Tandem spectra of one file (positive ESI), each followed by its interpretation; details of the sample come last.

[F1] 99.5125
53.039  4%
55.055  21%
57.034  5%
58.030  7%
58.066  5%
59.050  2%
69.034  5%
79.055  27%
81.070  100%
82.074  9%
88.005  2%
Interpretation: No formula scored well. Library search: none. The spectrum may be mixed. Eluted at 972 s. Collision energy 55.

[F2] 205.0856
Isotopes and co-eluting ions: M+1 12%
53.003  2%
57.071  9% <C4H9+>
59.991  3%
65.039  16% <C5H5+>
87.044  2%
88.022  8%
93.034  6% <C6H5O+>
111.044  4%
116.053  5%
121.028  31% <C7H5O2+ (loss of C5H8O)>
121.039  6%
149.023  100% <C8H5O3+ (loss of C4H8)>
150.026  7%
Interpretation: [M+H-H2O]+ of C12H14O4; probably Monobutyl phthalate, CCCCOC(=O)c1ccccc1C(=O)O or a near isomer. Class: Benzene and substituted derivatives. Eluted at 976 s. Collision energy 55.
Chance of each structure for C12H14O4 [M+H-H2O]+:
- Monobutyl phthalate, CCCCOC(=O)c1ccccc1C(=O)O: 45%
- not listed: 55%

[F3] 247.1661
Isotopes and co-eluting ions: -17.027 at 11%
83.061  6% <C4H7N2+>
107.060  5% <C6H7N2+>
124.087  100% <C6H10N3+>
125.091  4%
148.087  9% <C8H10N3+ (loss of C4H9N3)>
225.042  4%
227.022  2%
Interpretation: Ion formula probably C12H19N6+. Eluted at 981 s. Collision energy 55.

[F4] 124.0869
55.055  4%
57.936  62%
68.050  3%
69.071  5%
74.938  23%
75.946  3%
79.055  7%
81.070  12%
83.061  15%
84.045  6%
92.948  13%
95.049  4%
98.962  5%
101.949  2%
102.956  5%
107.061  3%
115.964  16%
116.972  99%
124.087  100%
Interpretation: Likely inorganic or metal-containing ion. Eluted at 986 s. Collision energy 55.

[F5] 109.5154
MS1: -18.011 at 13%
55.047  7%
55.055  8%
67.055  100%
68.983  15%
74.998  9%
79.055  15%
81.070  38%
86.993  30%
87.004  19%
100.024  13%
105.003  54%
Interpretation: No formula scored well. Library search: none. Eluted at 988 s. Collision energy 55.

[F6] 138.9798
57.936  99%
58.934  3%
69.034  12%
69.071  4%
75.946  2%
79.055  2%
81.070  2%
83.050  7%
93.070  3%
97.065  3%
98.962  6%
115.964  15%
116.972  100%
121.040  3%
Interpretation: Likely inorganic or metal-containing ion. Eluted at 991 s. Collision energy 55.

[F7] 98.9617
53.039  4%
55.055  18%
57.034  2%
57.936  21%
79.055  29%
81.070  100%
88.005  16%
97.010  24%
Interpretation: No formula scored well. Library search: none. The spectrum may be mixed. Eluted at 992 s. Collision energy 55.

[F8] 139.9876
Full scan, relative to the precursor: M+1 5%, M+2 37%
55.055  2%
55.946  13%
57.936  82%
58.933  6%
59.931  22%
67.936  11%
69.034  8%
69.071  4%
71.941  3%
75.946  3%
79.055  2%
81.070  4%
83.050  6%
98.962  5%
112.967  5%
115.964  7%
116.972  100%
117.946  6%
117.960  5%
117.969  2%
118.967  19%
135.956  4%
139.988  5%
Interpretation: Likely inorganic or metal-containing ion. Eluted at 994 s. Collision energy 55.

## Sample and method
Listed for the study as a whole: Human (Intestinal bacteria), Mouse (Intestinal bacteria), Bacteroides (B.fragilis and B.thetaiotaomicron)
MS platform: Thermo Q-Exactive HF
Preparation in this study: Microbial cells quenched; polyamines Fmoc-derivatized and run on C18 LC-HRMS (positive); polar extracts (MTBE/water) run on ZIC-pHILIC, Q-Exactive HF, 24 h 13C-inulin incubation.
Run details: material: culture medium supernatant; method: Fmoc-derivatization-LC-HRMS; treatment: 13C-labelled inulin tracer; time: 24 h
Project: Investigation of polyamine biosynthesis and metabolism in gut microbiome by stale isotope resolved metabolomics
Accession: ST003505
